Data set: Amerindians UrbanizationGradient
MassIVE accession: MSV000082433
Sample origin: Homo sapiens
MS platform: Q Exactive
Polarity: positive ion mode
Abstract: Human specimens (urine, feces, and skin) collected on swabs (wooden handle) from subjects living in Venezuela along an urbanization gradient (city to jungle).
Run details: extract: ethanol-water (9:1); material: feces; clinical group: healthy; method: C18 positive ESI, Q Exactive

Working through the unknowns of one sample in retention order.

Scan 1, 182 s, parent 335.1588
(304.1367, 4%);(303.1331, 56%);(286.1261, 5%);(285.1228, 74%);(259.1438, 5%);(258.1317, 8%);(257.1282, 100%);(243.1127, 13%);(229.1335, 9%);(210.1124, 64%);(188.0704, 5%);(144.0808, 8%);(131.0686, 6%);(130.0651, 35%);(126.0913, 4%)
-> C17H23N2O5+; most likely C17H22N2O5 as [M+H]+. No structure assigned.
Peaks:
  126.0913 = C7H12NO+
  130.0651 = C9H8N+
  144.0808 = C10H10N+
  188.0704 = C11H10NO2+
  210.1124 = C11H16NO3+
  229.1335 = C14H17N2O+
  243.1127 = C14H15N2O2+ (C3H8O3 lost)
  257.1282 = C15H17N2O2+ (C2H6O3 lost)
  259.1438 = C15H19N2O2+ (C2H4O3 lost)
  285.1228 = C16H17N2O3+ (CH6O2 lost)
  303.1331 = C16H19N2O4+ (CH4O lost)

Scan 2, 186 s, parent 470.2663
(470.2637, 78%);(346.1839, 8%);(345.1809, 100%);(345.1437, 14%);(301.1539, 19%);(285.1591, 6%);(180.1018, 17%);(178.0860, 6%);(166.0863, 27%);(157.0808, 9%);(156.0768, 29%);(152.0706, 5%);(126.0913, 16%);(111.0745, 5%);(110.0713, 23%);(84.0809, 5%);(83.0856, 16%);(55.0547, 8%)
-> By mass alone: 83.0856 C6H11+, 55.0547 C4H7+. No confident formula. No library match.

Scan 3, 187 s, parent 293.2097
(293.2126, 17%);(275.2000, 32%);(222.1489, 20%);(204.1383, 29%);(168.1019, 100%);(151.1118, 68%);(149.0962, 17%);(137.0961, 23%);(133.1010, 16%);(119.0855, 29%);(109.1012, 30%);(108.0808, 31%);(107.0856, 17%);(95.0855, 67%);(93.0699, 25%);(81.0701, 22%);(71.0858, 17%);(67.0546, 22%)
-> Composition C18H29O3+; not identified further. Class: Fatty Acyls.
Peaks:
  67.0546 = C5H7+
  71.0858 = C5H11+
  81.0701 = C6H9+
  93.0699 = C7H9+
  95.0855 = C7H11+
  107.0856 = C8H11+
  109.1012 = C8H13+
  119.0855 = C9H11+
  137.0961 = C9H13O+
  149.0962 = C10H13O+
  151.1118 = C10H15O+
  275.2000 = C18H27O2+ (H2O lost)
  293.2126 = precursor
Chance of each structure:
  0.09 10-OPDA, CCC=CCC1C=CC(=O)C1CCCCCCCC(=O)O as [M+H]+
  0.04 8-(3-hydroxy-5-oxo-2-pent-2-enylcyclopentyl)octanoic acid, CCC=CCC1C(O)CC(=O)C1CCCCCCCC(=O)O as [M+H-H2O]+
  0.87 other

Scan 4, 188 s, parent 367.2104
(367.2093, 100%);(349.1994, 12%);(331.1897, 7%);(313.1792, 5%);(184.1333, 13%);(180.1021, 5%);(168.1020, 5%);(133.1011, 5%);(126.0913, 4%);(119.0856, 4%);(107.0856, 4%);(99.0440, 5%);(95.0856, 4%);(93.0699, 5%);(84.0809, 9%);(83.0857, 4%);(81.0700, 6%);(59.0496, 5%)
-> Mass differences fit H2O to 349.1994, 2 H2O to 331.1897, 3 H2O to 313.1792. By mass alone: 119.0856 C9H11+, 107.0856 C8H11+, 95.0856 C7H11+, 93.0699 C7H9+, 84.0809 C5H10N+, 83.0857 C6H11+, 81.0700 C6H9+, 59.0496 C3H7O+. Commonly read as 84.0809 (lysine or pipecolate immonium), though other structures fit. No confident formula. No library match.

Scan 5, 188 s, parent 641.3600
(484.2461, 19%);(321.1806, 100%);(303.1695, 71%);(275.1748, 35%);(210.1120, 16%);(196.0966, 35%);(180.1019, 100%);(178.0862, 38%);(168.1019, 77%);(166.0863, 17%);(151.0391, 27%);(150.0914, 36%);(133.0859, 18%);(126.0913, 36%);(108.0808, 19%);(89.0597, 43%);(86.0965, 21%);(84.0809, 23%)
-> By mass alone: 108.0808 C7H10N+, 89.0597 C4H9O2+, 86.0965 C5H12N+, 84.0809 C5H10N+. Commonly read as 89.0597 (polyethylene glycol unit), 84.0809 (lysine or pipecolate immonium), though other structures fit. No confident formula. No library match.

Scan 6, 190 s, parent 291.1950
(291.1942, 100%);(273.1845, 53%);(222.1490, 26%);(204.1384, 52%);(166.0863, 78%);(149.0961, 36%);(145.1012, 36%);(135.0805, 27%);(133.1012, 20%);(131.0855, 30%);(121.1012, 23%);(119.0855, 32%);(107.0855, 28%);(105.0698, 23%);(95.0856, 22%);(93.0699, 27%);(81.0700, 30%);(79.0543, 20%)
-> Mass differences fit H2O to 273.1845. By mass alone: 145.1012 C11H13+, 131.0855 C10H11+, 119.0855 C9H11+, 107.0855 C8H11+, 105.0698 C8H9+, 95.0856 C7H11+, 93.0699 C7H9+, 81.0700 C6H9+, 79.0543 C6H7+. No confident formula. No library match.

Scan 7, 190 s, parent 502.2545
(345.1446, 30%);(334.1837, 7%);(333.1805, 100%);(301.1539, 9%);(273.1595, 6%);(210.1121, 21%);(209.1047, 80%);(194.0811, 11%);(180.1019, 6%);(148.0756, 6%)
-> Formula candidates: C26H36N3O7+ (score 0.17, explains 92%). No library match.

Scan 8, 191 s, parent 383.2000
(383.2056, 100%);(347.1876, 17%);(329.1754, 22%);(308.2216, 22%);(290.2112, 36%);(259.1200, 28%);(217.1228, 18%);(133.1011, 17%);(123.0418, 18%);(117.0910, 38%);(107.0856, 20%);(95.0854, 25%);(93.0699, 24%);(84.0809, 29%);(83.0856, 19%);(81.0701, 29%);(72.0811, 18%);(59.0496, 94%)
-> By mass alone: 107.0856 C8H11+, 95.0854 C7H11+, 93.0699 C7H9+, 84.0809 C5H10N+, 83.0856 C6H11+, 81.0701 C6H9+, 72.0811 C4H10N+, 59.0496 C3H7O+. Commonly read as 84.0809 (lysine or pipecolate immonium), though other structures fit. No confident formula. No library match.

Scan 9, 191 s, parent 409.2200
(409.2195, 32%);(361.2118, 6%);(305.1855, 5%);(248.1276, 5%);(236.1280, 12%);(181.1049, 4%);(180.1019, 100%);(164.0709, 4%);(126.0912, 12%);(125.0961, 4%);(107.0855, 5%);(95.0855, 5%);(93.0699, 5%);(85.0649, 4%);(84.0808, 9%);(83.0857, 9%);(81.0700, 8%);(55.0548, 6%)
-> Ion formula probably C20H34NaO7+. This ion alone may not settle the call. Much of the strong signal is not assigned to this ion.

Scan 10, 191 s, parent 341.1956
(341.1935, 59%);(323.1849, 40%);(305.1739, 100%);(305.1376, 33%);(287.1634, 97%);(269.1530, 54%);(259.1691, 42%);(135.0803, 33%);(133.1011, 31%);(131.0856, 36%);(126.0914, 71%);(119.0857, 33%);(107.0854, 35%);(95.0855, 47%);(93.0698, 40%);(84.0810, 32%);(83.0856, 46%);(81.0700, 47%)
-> Mass differences fit H2O to 323.1849, 2 H2O to 305.1739, 3 H2O to 287.1634. By mass alone: 131.0856 C10H11+, 119.0857 C9H11+, 107.0854 C8H11+, 95.0855 C7H11+, 93.0698 C7H9+, 84.0810 C5H10N+, 83.0856 C6H11+, 81.0700 C6H9+. Commonly read as 84.0810 (lysine or pipecolate immonium), though other structures fit. No confident formula. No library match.

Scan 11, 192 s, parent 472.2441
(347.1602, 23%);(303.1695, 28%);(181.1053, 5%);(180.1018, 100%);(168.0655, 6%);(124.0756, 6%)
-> C25H34N3O6+; most likely C25H33N3O6 as [M+H]+. No structure assigned. This scan alone may not settle the call.
Peaks:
  124.0756 = C7H10NO+
  168.0655 = C8H10NO3+
  180.1018 = C10H14NO2+
  303.1695 = C17H23N2O3+
  347.1602 = C18H23N2O5+

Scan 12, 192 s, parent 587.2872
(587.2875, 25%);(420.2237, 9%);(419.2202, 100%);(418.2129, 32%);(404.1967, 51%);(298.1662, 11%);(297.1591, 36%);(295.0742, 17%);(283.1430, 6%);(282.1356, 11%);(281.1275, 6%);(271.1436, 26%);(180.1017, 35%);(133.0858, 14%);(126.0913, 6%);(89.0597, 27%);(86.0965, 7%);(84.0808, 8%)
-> C33H39N4O6+; most likely C33H38N4O6 as [M+H]+. No structure assigned.
Peaks:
  84.0808 = C5H10N+
  86.0965 = C5H12N+
  126.0913 = C7H12NO+
  180.1017 = C10H14NO2+
  271.1436 = C16H19N2O2+
  281.1275 = C17H17N2O2+
  282.1356 = C14H20NO5+
  283.1430 = C17H19N2O2+
  297.1591 = C18H21N2O2+
  298.1662 = C15H24NO5+
  404.1967 = C24H26N3O3+
  418.2129 = C25H28N3O3+
  587.2875 = precursor
Chance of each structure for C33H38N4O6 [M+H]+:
  0.20 C=CC1=C(C)C(Cc2[nH]c(C=c3[nH]c(=CC4=NC(=O)C(C)C4=CC)c(C)c3CCC(=O)O)c(CCC(=O)O)c2C)NC1=O
  0.80 other

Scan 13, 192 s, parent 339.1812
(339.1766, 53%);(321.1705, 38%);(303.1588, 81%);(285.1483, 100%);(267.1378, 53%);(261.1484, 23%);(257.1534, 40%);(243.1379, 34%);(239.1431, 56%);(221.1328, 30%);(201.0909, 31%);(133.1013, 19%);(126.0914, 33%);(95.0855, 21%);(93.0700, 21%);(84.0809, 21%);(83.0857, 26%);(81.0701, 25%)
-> Mass differences fit H2O to 321.1705, 2 H2O to 303.1588. Formula candidates: C19H23N4O2+ (score 0.87, explains 96%). If right, neutral C19H22N4O2, [M+H]+. Assuming C19H23N4O2+: fragment formulas: 321.1705 C19H21N4O+, 303.1588 C19H19N4+, 257.1534 C17H21O2+, 243.1379 C16H19O2+, 239.1431 C17H19O+, 221.1328 C17H17+, 201.0909 C13H13O2+, 126.0914 C7H12NO+, 95.0855 C7H11+, 93.0700 C7H9+, 84.0809 C5H10N+, 83.0857 C6H11+, 81.0701 C6H9+. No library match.

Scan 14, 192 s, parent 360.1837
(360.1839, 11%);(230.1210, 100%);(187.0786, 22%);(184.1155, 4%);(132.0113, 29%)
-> Ion formula probably C17H30NO5S+. This scan alone may not settle the call.
Peaks:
  132.0113 = C4H6NO2S+
  184.1155 = C10H18NS+
  187.0786 = C9H15O2S+
  230.1210 = C11H20NO2S+
  360.1839 = precursor

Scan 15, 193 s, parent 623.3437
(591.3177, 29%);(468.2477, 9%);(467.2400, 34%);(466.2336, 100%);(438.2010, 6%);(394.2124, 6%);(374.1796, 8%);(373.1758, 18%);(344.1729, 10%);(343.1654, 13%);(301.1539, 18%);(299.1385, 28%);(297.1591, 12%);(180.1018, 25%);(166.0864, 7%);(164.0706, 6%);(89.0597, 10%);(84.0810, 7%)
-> C34H47N4O7+; most likely C34H46N4O7 as [M+H]+. No structure assigned.
Peaks:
  84.0810 = C5H10N+
  164.0706 = C9H10NO2+
  166.0864 = C9H12NO2+
  180.1018 = C10H14NO2+
  297.1591 = C18H21N2O2+
  299.1385 = C17H19N2O3+
  301.1539 = C17H21N2O3+
  343.1654 = C19H23N2O4+
  373.1758 = C20H25N2O5+
  394.2124 = C23H28N3O3+
  438.2010 = C24H28N3O5+
  466.2336 = C26H32N3O5+
  468.2477 = C26H34N3O5+
  591.3177 = C33H43N4O6+ (CH4O lost)

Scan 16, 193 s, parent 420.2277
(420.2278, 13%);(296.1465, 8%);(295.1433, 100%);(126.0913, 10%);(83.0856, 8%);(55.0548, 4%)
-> C25H30N3O3+; most likely C25H29N3O3 as [M+H]+. No structure assigned.
Peaks:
  55.0548 = C4H7+
  83.0856 = C6H11+
  126.0913 = C7H12NO+
  295.1433 = C18H19N2O2+
  420.2278 = precursor

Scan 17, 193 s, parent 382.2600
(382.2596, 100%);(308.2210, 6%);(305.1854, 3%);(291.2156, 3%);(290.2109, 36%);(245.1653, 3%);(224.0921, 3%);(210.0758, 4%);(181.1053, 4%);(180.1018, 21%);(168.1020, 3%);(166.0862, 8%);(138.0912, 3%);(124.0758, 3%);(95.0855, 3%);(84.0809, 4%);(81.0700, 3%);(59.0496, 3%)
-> Ion formula probably C21H36NO5+.
Peaks:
  59.0496 = C3H7O+
  81.0700 = C6H9+
  84.0809 = C5H10N+
  95.0855 = C7H11+
  124.0758 = C7H10NO+
  138.0912 = C8H12NO+
  166.0862 = C9H12NO2+
  168.1020 = C9H14NO2+
  180.1018 = C10H14NO2+
  210.0758 = C10H12NO4+
  224.0921 = C11H14NO4+
  290.2109 = C18H28NO2+ (C3H8O3 lost)
  308.2210 = C18H30NO3+ (C3H6O2 lost)
  382.2596 = precursor
Chance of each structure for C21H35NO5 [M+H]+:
  0.21 2,3-dihydroxypropyl 4-(11-hydroxyundecylamino)benzoate, O=C(OCC(O)CO)c1ccc(NCCCCCCCCCCCO)cc1
  0.79 other

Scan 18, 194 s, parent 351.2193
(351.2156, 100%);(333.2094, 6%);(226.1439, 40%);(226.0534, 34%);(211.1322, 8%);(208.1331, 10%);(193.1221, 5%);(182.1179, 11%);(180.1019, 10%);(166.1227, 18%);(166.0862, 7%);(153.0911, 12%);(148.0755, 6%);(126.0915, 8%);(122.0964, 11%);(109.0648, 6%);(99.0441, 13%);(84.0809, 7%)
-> Mass differences fit H2O to 333.2094. By mass alone: 122.0964 C8H12N+, 84.0809 C5H10N+. Commonly read as 84.0809 (lysine or pipecolate immonium), though other structures fit. No confident formula. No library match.

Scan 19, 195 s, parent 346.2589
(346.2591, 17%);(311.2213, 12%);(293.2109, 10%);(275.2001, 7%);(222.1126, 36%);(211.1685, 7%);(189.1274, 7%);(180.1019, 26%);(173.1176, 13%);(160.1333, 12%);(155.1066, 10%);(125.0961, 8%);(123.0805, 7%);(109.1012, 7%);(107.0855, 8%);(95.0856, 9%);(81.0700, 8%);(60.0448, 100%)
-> C18H36NO5+; most likely C18H35NO5 as [M+H]+. No structure assigned.
Peaks:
  60.0448 = C2H6NO+
  81.0700 = C6H9+
  95.0856 = C7H11+
  107.0855 = C8H11+
  109.1012 = C8H13+
  123.0805 = C8H11O+
  125.0961 = C8H13O+
  155.1066 = C9H15O2+
  160.1333 = C8H18NO2+
  173.1176 = C9H17O3+
  180.1019 = C10H14NO2+
  189.1274 = C13H17O+
  211.1685 = C13H23O2+
  275.2001 = C18H27O2+ (H9NO3 lost)
  293.2109 = C18H29O3+ (2 H2O + NH3 lost)
  311.2213 = C18H31O4+ (H2O + NH3 lost)
  346.2591 = precursor

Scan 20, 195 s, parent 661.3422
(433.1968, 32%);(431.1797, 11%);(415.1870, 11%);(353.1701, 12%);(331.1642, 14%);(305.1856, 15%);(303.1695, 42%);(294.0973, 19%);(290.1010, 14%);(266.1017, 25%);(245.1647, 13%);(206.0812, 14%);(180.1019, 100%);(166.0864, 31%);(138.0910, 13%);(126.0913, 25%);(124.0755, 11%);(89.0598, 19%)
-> Ion formula probably C33H49N4O10+.
Peaks:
  89.0598 = C4H9O2+
  124.0755 = C7H10NO+
  126.0913 = C7H12NO+
  138.0910 = C8H12NO+
  166.0864 = C9H12NO2+
  180.1019 = C10H14NO2+
  206.0812 = C11H12NO3+
  245.1647 = C15H21N2O+
  266.1017 = C13H16NO5+
  294.0973 = C14H16NO6+
  303.1695 = C17H23N2O3+
  305.1856 = C17H25N2O3+
  331.1642 = C18H23N2O4+
  353.1701 = C17H25N2O6+
  415.1870 = C22H27N2O6+
  433.1968 = C22H29N2O7+

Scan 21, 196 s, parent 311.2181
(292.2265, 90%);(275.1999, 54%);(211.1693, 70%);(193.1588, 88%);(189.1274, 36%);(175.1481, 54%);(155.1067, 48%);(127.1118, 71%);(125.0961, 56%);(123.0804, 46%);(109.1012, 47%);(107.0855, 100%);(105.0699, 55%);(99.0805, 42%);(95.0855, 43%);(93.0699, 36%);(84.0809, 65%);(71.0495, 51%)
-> By mass alone: 109.1012 C8H13+, 107.0855 C8H11+, 105.0699 C8H9+, 95.0855 C7H11+, 93.0699 C7H9+, 84.0809 C5H10N+. Commonly read as 84.0809 (lysine or pipecolate immonium), though other structures fit. No confident formula. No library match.

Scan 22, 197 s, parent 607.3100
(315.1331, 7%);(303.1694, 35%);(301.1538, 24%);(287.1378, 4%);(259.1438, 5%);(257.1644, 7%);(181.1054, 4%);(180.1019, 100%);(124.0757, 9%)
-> Ion formula probably C33H43N4O7+.
Peaks:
  124.0757 = C7H10NO+
  180.1019 = C10H14NO2+
  257.1644 = C16H21N2O+
  259.1438 = C15H19N2O2+
  287.1378 = C16H19N2O3+
  301.1538 = C17H21N2O3+
  303.1694 = C17H23N2O3+
  315.1331 = C17H19N2O4+

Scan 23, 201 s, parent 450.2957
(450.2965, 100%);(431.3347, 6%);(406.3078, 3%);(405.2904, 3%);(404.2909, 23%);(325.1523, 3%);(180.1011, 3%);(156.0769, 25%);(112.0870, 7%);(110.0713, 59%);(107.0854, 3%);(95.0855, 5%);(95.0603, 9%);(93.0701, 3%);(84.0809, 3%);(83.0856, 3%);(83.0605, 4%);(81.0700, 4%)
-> Ion formula probably C24H40N3O5+.
Peaks:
  81.0700 = C6H9+
  83.0605 = C4H7N2+
  83.0856 = C6H11+
  84.0809 = C5H10N+
  93.0701 = C7H9+
  95.0603 = C5H7N2+
  95.0855 = C7H11+
  107.0854 = C8H11+
  110.0713 = C5H8N3+
  112.0870 = C5H10N3+
  156.0769 = C6H10N3O2+
  180.1011 = C10H14NO2+
  404.2909 = C23H38N3O3+ (CH2O2 lost)
  406.3078 = C23H40N3O3+ (CO2 lost)
  450.2965 = precursor

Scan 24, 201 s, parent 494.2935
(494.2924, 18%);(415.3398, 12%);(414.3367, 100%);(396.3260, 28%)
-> C27H44NO5S+; most likely C27H43NO5S as [M+H]+. No structure assigned.
Peaks:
  396.3260 = C27H42NO+ (H2O4S lost)
  414.3367 = C27H44NO2+ (SO3 lost)
  494.2924 = precursor

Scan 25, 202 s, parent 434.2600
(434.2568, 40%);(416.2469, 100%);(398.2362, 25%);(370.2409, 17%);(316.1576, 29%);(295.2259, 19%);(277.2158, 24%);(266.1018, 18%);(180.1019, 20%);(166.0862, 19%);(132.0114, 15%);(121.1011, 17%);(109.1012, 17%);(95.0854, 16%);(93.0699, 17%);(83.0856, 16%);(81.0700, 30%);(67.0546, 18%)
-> C21H40NO6S+; most likely C21H39NO6S as [M+H]+. No structure assigned.
Peaks:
  67.0546 = C5H7+
  81.0700 = C6H9+
  83.0856 = C6H11+
  93.0699 = C7H9+
  95.0854 = C7H11+
  109.1012 = C8H13+
  132.0114 = C4H6NO2S+
  166.0862 = C9H12NO2+
  180.1019 = C10H14NO2+
  277.2158 = C18H29O2+
  295.2259 = C18H31O3+
  316.1576 = C15H26NO4S+
  370.2409 = C20H36NO3S+ (CH2O2 + H2O lost)
  398.2362 = C21H36NO4S+ (2 H2O lost)
  416.2469 = C21H38NO5S+ (H2O lost)
  434.2568 = precursor
